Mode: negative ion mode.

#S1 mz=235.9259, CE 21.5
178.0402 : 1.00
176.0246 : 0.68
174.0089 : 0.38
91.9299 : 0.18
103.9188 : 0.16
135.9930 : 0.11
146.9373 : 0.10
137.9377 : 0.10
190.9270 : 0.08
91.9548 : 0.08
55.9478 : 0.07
Likely inorganic or metal-containing ion. A better scan would help confirm this. (p = 0.78). Eluted at 15.7 min.

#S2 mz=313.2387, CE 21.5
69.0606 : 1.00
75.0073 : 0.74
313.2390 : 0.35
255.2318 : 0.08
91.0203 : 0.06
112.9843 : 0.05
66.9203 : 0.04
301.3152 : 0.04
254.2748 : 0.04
Best ion formula, uncertain: C18H33O4-. Eluted at 15.7 min.

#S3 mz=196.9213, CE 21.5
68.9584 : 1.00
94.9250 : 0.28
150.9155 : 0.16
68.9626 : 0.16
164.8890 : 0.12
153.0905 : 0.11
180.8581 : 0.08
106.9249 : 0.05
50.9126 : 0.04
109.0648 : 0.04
Likely inorganic or metal-containing ion. (p = 0.80). Eluted at 15.7 min.

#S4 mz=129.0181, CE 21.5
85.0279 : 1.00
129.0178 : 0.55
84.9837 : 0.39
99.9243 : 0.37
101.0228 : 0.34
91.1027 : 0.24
Likely inorganic or metal-containing ion. A better scan would help confirm this. (p = 0.78) The spectrum may be mixed. Eluted at 15.6 min.

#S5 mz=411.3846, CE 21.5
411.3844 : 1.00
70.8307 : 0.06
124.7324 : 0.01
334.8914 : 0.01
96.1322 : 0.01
Best ion formula, uncertain: C26H51O3-. A better scan would help confirm this. Eluted at 15.6 min.

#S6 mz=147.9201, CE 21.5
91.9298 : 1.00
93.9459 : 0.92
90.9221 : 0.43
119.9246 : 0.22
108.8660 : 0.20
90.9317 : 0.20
Likely inorganic or metal-containing ion. (p = 0.80). Eluted at 15.7 min.

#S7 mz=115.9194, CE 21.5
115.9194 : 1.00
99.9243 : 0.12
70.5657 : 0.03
Likely inorganic or metal-containing ion. A better scan would help confirm this. (p = 0.78). Eluted at 15.6 min.

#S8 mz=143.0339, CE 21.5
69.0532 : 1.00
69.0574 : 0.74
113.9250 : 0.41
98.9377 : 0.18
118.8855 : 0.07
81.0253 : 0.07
Likely inorganic or metal-containing ion. A better scan would help confirm this. (p = 0.78) The spectrum may be mixed. Eluted at 15.6 min.

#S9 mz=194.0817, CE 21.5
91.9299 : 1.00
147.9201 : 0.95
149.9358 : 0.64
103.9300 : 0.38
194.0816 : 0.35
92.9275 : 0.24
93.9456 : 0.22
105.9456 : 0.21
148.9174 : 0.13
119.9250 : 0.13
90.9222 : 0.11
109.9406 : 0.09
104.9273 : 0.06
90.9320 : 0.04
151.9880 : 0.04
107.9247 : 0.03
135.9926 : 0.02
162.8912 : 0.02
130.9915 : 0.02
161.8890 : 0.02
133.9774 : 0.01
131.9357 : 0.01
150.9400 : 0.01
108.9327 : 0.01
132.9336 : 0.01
Likely inorganic or metal-containing ion. (p = 0.80) The spectrum may be mixed. Eluted at 15.7 min.

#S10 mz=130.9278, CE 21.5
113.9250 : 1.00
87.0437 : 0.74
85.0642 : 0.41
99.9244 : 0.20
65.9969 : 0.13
Likely inorganic or metal-containing ion. (p = 0.80) The spectrum may be mixed. Eluted at 15.6 min.

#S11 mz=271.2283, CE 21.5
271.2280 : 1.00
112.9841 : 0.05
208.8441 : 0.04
Best ion formula, uncertain: C16H31O3-. A better scan would help confirm this. Eluted at 15.8 min.

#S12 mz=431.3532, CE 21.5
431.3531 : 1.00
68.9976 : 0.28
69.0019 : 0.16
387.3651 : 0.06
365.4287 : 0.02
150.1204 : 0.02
Best ion formula, uncertain: C28H47O3-. (p = 0.81). Eluted at 15.5 min.
Peak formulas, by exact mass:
  68.9976: C3HO2-
  431.3531: C28H47O3- (precursor)
Ranked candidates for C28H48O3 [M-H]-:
  0.12 COC1CCC2CCC3C4CCC(C(C)CCCC(C)C)C4(C)CCC3C2(C(=O)O)C1
  0.05 CC(C)CCCC(C)C1CCC2C3CCC4CC(O)C(C(=O)O)CC4(C)C3CCC12C
  0.83 not listed

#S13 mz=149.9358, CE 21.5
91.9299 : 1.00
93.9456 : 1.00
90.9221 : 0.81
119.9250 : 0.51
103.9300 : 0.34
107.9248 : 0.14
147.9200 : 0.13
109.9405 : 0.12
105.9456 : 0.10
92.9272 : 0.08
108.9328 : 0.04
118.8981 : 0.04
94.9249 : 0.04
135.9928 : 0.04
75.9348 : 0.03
Likely inorganic or metal-containing ion. (p = 0.80). Eluted at 15.5 min.

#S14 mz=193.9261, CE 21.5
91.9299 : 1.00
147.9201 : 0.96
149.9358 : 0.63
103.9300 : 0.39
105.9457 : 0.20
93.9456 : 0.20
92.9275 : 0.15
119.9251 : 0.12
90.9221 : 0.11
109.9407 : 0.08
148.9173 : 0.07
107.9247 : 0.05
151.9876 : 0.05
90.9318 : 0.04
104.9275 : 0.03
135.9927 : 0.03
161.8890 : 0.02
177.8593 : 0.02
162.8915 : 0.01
Likely inorganic or metal-containing ion. (p = 0.80). Eluted at 15.8 min.

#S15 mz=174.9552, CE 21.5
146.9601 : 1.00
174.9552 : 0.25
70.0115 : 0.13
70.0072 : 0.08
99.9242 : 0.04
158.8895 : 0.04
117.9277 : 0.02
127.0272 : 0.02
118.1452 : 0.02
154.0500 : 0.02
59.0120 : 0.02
Likely inorganic or metal-containing ion. (p = 0.80). Eluted at 15.5 min.

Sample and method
Sample origin: Solanum lycopersicum
Instrument: Thermo Q Exactive Plus Orbitrap
Study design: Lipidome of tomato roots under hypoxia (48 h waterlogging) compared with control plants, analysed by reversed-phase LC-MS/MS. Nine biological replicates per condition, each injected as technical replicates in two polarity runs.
This injection: method: C30 reversed phase, negative mode; material: roots; strain: Moneymaker; treatment: hypoxia (48 h waterlogging); extract: isopropanol/chloroform/methanol lipid extraction
Study: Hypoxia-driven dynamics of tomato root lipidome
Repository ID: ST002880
